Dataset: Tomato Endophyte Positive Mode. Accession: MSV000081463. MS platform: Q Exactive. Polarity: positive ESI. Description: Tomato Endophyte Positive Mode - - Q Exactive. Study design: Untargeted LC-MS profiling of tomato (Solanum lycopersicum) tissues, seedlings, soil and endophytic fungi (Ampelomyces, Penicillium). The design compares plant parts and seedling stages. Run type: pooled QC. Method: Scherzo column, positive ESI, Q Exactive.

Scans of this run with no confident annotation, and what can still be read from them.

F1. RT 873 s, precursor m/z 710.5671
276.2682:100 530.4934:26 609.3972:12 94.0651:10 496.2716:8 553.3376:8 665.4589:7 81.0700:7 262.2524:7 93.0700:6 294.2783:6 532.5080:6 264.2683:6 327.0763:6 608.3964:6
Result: By mass alone: 94.0651 C6H8N+, 93.0700 C7H9+, 81.0700 C6H9+. Ranked ion formulas (unconfirmed): C38H81NO8P+ 0.16.

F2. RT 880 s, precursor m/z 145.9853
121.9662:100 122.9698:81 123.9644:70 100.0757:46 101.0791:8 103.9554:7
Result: Likely inorganic or metal-containing ion. (p = 0.80)

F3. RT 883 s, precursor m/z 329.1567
329.1566:100[C14H26NaO7+ (precursor)] 255.1203:47[C11H20NaO5+ (loss of C3H6O2)] 123.0411:35[C5H8NaO2+] 137.0573:30[C6H10NaO2+] 197.0782:9[C8H14NaO4+] 183.0628:9[C7H12NaO4+] 284.1467:8 181.0832:8[C8H14NaO3+] 80.0235:6 104.0420:4
Result: Likely formula C14H26O7 ([M+Na]+, ion C14H26NaO7+). (p = 0.80)

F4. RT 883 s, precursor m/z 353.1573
353.1573:100[C16H26NaO7+ (precursor)] 209.0793:25[C9H14NaO4+] 265.1410:23[C13H22NaO4+ (loss of C3H4O3)] 295.1505:12[C14H24NaO5+ (loss of C2H2O2)] 123.0416:7[C5H8NaO2+] 247.1305:6[C13H20NaO3+] 181.0833:6[C8H14NaO3+] 123.0800:5[C8H11O+] 237.1104:5[C11H18NaO4+] 223.0937:5[C10H16NaO4+] 335.1487:4 97.0650:4[C6H9O+] 295.1158:4[C13H20NaO6+ (loss of C3H6O)] 111.0052:4[C3H4NaO3+] 125.0212:4[C4H6NaO3+] 194.0685:3 251.1253:3[C12H20NaO4+] 137.0574:3[C6H10NaO2+] 201.7968:3 203.1637:3[C11H23O3+]
Result: Likely formula C16H26O7 ([M+Na]+, ion C16H26NaO7+). This scan alone may not settle the call. (p = 0.77)

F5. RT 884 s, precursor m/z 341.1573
341.1572:100[C15H26NaO7+ (precursor)] 209.0784:36[C9H14NaO4+] 183.0625:19[C7H12NaO4+] 197.0791:15[C8H14NaO4+] 181.0834:7[C8H14NaO3+] 323.1472:6[C15H24NaO6+ (loss of H2O)] 123.0412:5[C5H8NaO2+] 253.1418:4[C12H22NaO4+ (loss of C3H4O3)] 97.0646:4[C6H9O+] 113.0679:3 116.8656:3
Result: Tentative composition C15H26NaO7+. (p = 0.60)

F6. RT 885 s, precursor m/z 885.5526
547.2332:100[C33H31N4O4+] 607.2598:64 606.2435:20 579.2604:9[C34H35N4O5+] 475.2083:8[C36H27O+] 447.2173:7 885.5549:6[C55H73N4O6+ (precursor)] 531.6105:6 174.1446:6 442.8976:6 299.7049:5 519.2362:5 269.2061:4 152.0373:4
Result: Likely formula C55H72N4O6 ([M+H]+, ion C55H73N4O6+). This scan alone may not settle the call. (p = 0.72).
Ranked candidates for C55H72N4O6 [M+H]+: 22% Pheophytin-b, C=Cc1c(C)c2cc3nc(c4c5[nH]c(cc6nc(cc1[nH]2)C(C=O)=C6CC)c(C)c5C(=O)C4C(=O)OC)C(CCC(=O)OCC=C(C)CCCC(C)CCCC(C)CCCC(C)C)C3C | 9% CCC1=C(C)c2cc3[nH]c(cc4nc(c5c6[nH]c(cc1n2)c(C)c6C(O)=C5C(=O)OC)C(CCC(=O)OCC=C(C)CCCC(C)CCCC(C)CCCC(C)C)=C4C)c(C)c3C(C)=O | 5% CCC1=C(C)c2cc3[nH]c(cc4nc(c5c6[nH]c(cc1n2)c(C)c6C(=O)C=5C(=O)OC)C(CCC(=O)OCC=C(C)CCCC(C)CCCC(C)CCCC(C)C)=C4C)c(C)c3=C(C)O | 4% C=CC1=C(C)c2cc3[nH]c(c4c5nc(cc6[nH]c(cc1n2)c(C=O)c6CC)C(C)=C5C(=O)C4C(=O)OC)C(CCC(=O)OCC=C(C)CCCC(C)CCCC(C)CCCC(C)C)C3C | 60% none of these

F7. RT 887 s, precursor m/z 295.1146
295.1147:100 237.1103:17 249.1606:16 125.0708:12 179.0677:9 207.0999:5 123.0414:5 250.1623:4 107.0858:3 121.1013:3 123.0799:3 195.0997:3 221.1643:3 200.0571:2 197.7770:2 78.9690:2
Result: By mass alone: 121.1013 C9H13+, 107.0858 C8H11+.

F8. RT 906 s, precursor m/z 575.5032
575.5052:100[C37H67O4+ (precursor)] 95.0855:53[C7H11+] 81.0701:49[C6H9+] 109.1012:24[C8H13+] 83.0856:19[C6H11+] 123.1167:18[C9H15+] 71.0858:9[C5H11+] 79.0544:9[C6H7+] 85.1013:9[C6H13+] 263.2379:8[C18H31O+] 121.1014:7[C9H13+] 404.8005:6 366.8262:5 313.2735:5[C19H37O3+] 107.0856:5[C8H11+] 97.1011:5[C7H13+] 108.8929:5 119.0860:5[C9H11+] 185.8360:4
Result: Tentative composition C37H67O4+. This scan alone may not settle the call. (p = 0.75)

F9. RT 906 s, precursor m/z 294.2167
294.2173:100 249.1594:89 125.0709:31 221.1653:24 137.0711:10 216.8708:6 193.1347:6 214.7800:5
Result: Neutral losses: C2H7N to 249.1594. Ranked ion formulas (unconfirmed): C16H28N3O2+ 0.57. If C16H28N3O2+: peaks explained: 249.1594 C14H21N2O2+, 221.1653 C13H21N2O+, 137.0711 C7H9N2O+, 125.0709 C6H9N2O+.

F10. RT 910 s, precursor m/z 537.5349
282.2787:100[C18H36NO+] 281.2953:30[C18H37N2+] 299.3047:21[C18H39N2O+]
Result: [M+H]+ of C34H68N2O2; probably N-[2-(hexadecanoylamino)ethyl]hexadecanamide, CCCCCCCCCCCCCCCC(=O)NCCNC(=O)CCCCCCCCCCCCCCC or a near isomer. (p = 0.72).
Ranked candidates for C34H68N2O2 [M+H]+: 72% N-[2-(hexadecanoylamino)ethyl]hexadecanamide, CCCCCCCCCCCCCCCC(=O)NCCNC(=O)CCCCCCCCCCCCCCC | 4% 2-hexyl-N-[2-(2-hexyldecanoylamino)ethyl]decanamide, CCCCCCCCC(CCCCCC)C(=O)NCCNC(=O)C(CCCCCC)CCCCCCCC | 24% none of these

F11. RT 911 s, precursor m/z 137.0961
137.0960:100[C9H13O+ (precursor)] 95.0854:34[C7H11+ (loss of C2H2O)] 109.1011:24[C8H13+ (loss of CO)] 122.0726:8[C8H10O+•] 109.0648:6[C7H9O+ (loss of C2H4)]
Result: Likely formula C9H12O ([M+H]+, ion C9H13O+). (p = 0.85).
Ranked candidates for C9H12O [M+H]+: 7% 2-propan-2-yl-7-oxabicyclo[2.2.1]hepta-2,5-diene, CC(C)C1=CC2C=CC1O2 | 6% spiro[2.5]oct-7-ene-7-carbaldehyde, O=CC1=CC2(CCC1)CC2 | 5% 2-prop-1-en-2-ylcyclohex-3-en-1-one, C=C(C)C1C=CCCC1=O | 82% none of these

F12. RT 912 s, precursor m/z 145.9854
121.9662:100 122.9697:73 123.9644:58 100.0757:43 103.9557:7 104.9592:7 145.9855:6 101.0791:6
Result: Likely inorganic or metal-containing ion. (p = 0.80)

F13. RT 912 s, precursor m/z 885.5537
547.2347:100[C33H31N4O4+] 607.2560:65[C35H35N4O6+] 606.2471:18[C35H34N4O6+•] 519.2419:7[C32H31N4O3+] 885.5510:6[C55H73N4O6+ (precursor)] 579.2604:6[C34H35N4O5+] 475.2112:6 268.8302:5 116.1216:5 329.2200:4
Result: [M+H]+ of C55H72N4O6; a weak lead is Pheophytin-b, C=Cc1c(C)c2cc3nc(c4c5[nH]c(cc6nc(cc1[nH]2)C(C=O)=C6CC)c(C)c5C(=O)C4C(=O)OC)C(CCC(=O)OCC=C(C)CCCC(C)CCCC(C)CCCC(C)C)C3C or something close to it. (p = 0.65).
Ranked candidates for C55H72N4O6 [M+H]+: 65% Pheophytin-b, C=Cc1c(C)c2cc3nc(c4c5[nH]c(cc6nc(cc1[nH]2)C(C=O)=C6CC)c(C)c5C(=O)C4C(=O)OC)C(CCC(=O)OCC=C(C)CCCC(C)CCCC(C)CCCC(C)C)C3C | 35% none of these

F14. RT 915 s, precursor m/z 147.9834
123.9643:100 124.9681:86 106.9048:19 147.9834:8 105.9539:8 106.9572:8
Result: Likely inorganic or metal-containing ion. (p = 0.80)

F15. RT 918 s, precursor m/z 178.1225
178.1226:100[C11H16NO+ (precursor)] 119.0492:77[C8H7O+ (loss of C3H9N)] 91.0542:39[C7H7+ (loss of C4H9NO)]
Result: The ion is C11H16NO+. (p = 1.00).
Ranked candidates for C11H16NO [M]+: 28% trimethyl(phenacyl)azanium, C[N+](C)(C)CC(=O)c1ccccc1 | 18% (2-formylphenyl)methyl-trimethylazanium, C[N+](C)(C)Cc1ccccc1C=O | 13% [(E)-2-(4-hydroxyphenyl)ethenyl]-trimethylazanium, C[N+](C)(C)C=Cc1ccc(O)cc1 | 5% trimethyl-(4-methylbenzoyl)azanium, Cc1ccc(C(=O)[N+](C)(C)C)cc1 | 36% none of these
